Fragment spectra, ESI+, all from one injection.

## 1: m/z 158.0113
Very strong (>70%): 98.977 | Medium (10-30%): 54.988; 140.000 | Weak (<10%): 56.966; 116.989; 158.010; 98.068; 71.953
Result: Reads as inorganic or metal-containing ion. Elutes at 247 s.

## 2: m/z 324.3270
Very strong (>70%): 324.326 [precursor] | Medium (10-30%): 307.301 [C21H39O+ (loss of NH3)]; 289.290 [C21H37+ (loss of H2O + NH3)] | Weak (<10%): 135.116 [C10H15+ (loss of C11H27NO)]; 279.097; 55.059; 97.103 [C7H13+]; 109.102 [C8H13+]; 254.257; 69.072; 71.087 [C5H11+]; 153.126; 201.052; 121.105; 149.133 [C11H17+ (loss of C10H25NO)]; 83.086 [C6H11+]; 57.073; 86.066
Result: Tentatively the lipid FA 21:1 amide (C21H41NO, [M+H]+). Elutes at 250 s.

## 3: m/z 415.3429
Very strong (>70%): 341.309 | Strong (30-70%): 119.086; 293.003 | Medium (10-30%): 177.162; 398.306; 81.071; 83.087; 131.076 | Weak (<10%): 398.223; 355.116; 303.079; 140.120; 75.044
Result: Composition C24H47O5+; not identified further. A better scan would help confirm this. Elutes at 255 s.

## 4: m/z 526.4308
Very strong (>70%): 526.431 [precursor] | Strong (30-70%): 327.201 [C14H31O8+ (loss of C13H29N)] | Weak (<10%): 177.091 [C11H13O2+]; 133.085; 89.061; 491.449; 177.111; 509.414; 509.390; 221.141; 509.425; 473.432; 184.081 [C5H14NO6+]; 133.064 [C9H9O+]; 473.455; 343.021
Result: Ion C27H60NO8+, likely [M+NH4]+ of C27H56O8; structure open. Class: Organooxygen compounds. Elutes at 256 s.

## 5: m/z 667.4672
Very strong (>70%): 667.467 [precursor] | Medium (10-30%): 59.062 | Weak (<10%): 370.348 [C26H44N+]; 431.397; 582.450 [C37H60NO4+ (loss of C3H3NO2)]; 604.445; 604.418; 369.349 [C22H45N2O2+]; 370.361; 605.466; 371.060; 604.468; 195.038; 430.381; 175.095; 649.466
Result: Tentative composition C40H63N2O6+. This ion alone may not settle the call. Elutes at 261 s.

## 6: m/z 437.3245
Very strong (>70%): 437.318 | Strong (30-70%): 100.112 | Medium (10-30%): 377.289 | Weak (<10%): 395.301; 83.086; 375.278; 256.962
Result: Fragments with one fitting formula: 100.112 C6H14N+, 83.086 C6H11+. Elutes at 274 s.

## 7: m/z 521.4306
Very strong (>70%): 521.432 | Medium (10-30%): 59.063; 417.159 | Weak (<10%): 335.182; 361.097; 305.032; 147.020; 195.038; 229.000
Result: Tentative composition C31H57N2O4+. This ion alone may not settle the call. Elutes at 302 s.

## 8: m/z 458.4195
Very strong (>70%): 458.420 [precursor] | Medium (10-30%): 325.311 [C21H41O2+ (loss of C6H15NO2)]; 174.148 [C9H20NO2+] | Weak (<10%): 156.139 [C9H18NO+]; 440.407; 98.097 [C6H12N+]
Result: Ion C27H56NO4+, likely [M+H]+ of C27H55NO4; structure open. Class: Fatty Acyls. A better scan would help confirm this. Elutes at 304 s.

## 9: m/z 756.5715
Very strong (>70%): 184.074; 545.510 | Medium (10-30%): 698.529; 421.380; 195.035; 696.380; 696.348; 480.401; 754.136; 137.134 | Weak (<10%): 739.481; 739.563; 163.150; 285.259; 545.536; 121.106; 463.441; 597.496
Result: Fragments with one fitting formula: 137.134 C10H17+. Elutes at 308 s.

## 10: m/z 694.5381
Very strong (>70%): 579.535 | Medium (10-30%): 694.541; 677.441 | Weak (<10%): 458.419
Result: Tentative composition C37H77NO8P+. Elutes at 310 s.

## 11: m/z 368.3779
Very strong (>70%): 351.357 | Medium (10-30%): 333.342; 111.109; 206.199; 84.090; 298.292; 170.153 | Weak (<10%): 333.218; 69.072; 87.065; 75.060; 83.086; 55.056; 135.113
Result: Precursor loses H2O + NH3 to 333.342. Fragments with one fitting formula: 83.086 C6H11+. Elutes at 332 s.

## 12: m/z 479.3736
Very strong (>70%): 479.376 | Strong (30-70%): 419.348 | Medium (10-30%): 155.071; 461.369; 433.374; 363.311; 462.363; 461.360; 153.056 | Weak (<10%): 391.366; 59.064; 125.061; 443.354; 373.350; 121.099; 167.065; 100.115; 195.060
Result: Tentative composition C29H51O5+. Elutes at 350 s.

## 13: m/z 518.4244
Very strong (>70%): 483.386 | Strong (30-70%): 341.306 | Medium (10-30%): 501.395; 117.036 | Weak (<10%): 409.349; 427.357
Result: Candidate ion formulas, none certain: C32H56NO4+ 0.45; C29H60NO4S+ 0.45. Precursor loses H2O + NH3 to 483.386. Elutes at 350 s.

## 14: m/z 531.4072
Very strong (>70%): 531.407 [precursor] | Medium (10-30%): 345.209 [C18H33O4S+ (loss of C12H26O)]; 59.064 | Weak (<10%): 291.201 [C15H31O3S+]; 195.041; 105.002 [C3H5O2S+]; 85.104; 123.010; 119.085 [C9H11+]; 337.161; 253.088
Result: [M+H]+ of C30H58O5S; probably CCCCCCCCCCCCOC(=O)CCSCCC(=O)OCCCCCCC(O)CCCCC or a near isomer. Elutes at 352 s.
Possible structures for C30H58O5S [M+H]+ (probability): Didodecyl 3,3'-sulphinylbispropionate, CCCCCCCCCCCCOC(=O)CC[S+]([O-])CCC(=O)OCCCCCCCCCCCC (29%); CCCCCCCCCCCCOC(=O)CCSCCC(=O)OCCCCCCC(O)CCCCC (7%); CCCCCCCCCCCCOC(=O)CCSCC(O)C(=O)OCCCCCCCCCCCC (5%); not listed (59%)

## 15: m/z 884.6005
Very strong (>70%): 884.607 [precursor] | Strong (30-70%): 802.532 | Medium (10-30%): 824.534 | Weak (<10%): 826.576; 520.505 [C32H67NNaO2+]; 726.562; 721.423; 743.467; 544.326; 619.478 [C34H67O9+]; 765.451; 802.581; 690.511 [C35H73NNaO10+ (loss of C11H14O3)]; 304.028 [C8H11NNaO10+]; 743.445
Result: Tentatively the lipid Hex2Cer 34:1;O2 (C46H87NO13, [M+Na]+). This ion alone may not settle the call. Elutes at 356 s.

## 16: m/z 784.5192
Very strong (>70%): 184.073 [C5H15NO4P+] | Strong (30-70%): 185.077 | Medium (10-30%): 186.078 | Weak (<10%): 782.052; 125.000 [C2H6O4P+]
Result: Tentatively the lipid PC 34:5;O2 (C42H74NO10P, [M+H]+). Elutes at 381 s.

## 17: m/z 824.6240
Very strong (>70%): 766.575 [C44H81NO7P+ (loss of C3H6O)] | Strong (30-70%): 824.615 [precursor] | Medium (10-30%): 184.073 [C5H15NO4P+]
Result: Tentative composition C47H87NO8P+. A better scan would help confirm this. Elutes at 404 s.

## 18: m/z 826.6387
Very strong (>70%): 768.591 [C44H83NO7P+ (loss of C3H6O)] | Medium (10-30%): 826.638 [precursor]; 184.074 [C5H15NO4P+]
Result: Tentative composition C47H89NO8P+. Elutes at 409 s.

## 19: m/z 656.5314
Very strong (>70%): 656.532 [precursor] | Strong (30-70%): 337.273 [C21H37O3+] | Medium (10-30%): 621.549; 639.497; 359.260 [C23H35O3+]; 309.044; 335.260 [C21H35O3+] | Weak (<10%): 467.408; 603.542; 341.311; 285.223 [C20H29O+]; 267.213 [C20H27+]; 621.492 [C34H69O9+ (loss of H2O + NH3)]; 603.514; 383.276; 591.382; 175.153; 639.536
Result: Tentative composition C34H74NO10+. This spectrum alone may not be enough to confirm it. Elutes at 416 s.
Possible structures for C34H70O10 [M+NH4]+ (probability): CCCCCCCCCCOCC(C)OCC(C)OCC(C)OCC(C)OCC(C)OCC(C)OCCOCCOCCO (in silico) (12%); not listed (88%)

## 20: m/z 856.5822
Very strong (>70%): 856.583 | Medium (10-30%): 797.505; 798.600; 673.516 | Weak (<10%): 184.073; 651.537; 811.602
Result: Composition C48H84NNaO8P+; not identified further. Elutes at 417 s.

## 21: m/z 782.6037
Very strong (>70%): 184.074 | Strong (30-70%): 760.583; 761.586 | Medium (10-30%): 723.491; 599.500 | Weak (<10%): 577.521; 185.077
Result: Tentative composition C45H85NO7P+. Elutes at 419 s.

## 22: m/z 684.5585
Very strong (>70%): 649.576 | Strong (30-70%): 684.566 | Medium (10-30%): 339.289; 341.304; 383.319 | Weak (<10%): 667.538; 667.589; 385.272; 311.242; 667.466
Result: Composition C43H74NO5+; not identified further. A better scan would help confirm this. Elutes at 459 s.

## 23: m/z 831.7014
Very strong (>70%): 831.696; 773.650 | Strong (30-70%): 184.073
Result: Tentative composition C48H97NO7P+. The selected precursor is its M+1 isotope peak. Elutes at 460 s.

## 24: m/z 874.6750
Very strong (>70%): 874.671 [precursor] | Medium (10-30%): 816.638; 184.073 [C5H15NO4P+] | Weak (<10%): 815.636 [C50H88O6P+ (loss of C2H5NO)]; 601.521 [C39H69O4+]; 577.509; 185.078; 575.508
Result: Tentative composition C52H93NO7P+. A better scan would help confirm this. Elutes at 466 s.

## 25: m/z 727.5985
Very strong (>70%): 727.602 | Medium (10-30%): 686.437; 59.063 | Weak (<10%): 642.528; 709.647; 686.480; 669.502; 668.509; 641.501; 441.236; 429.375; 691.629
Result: Tentative composition C45H79N2O5+. This ion alone may not settle the call. Elutes at 467 s.

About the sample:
Organism: Homo sapiens
Sample: method: positive mode QTOF; clinical group: bipolar disorder; material: fasted plasma
Title: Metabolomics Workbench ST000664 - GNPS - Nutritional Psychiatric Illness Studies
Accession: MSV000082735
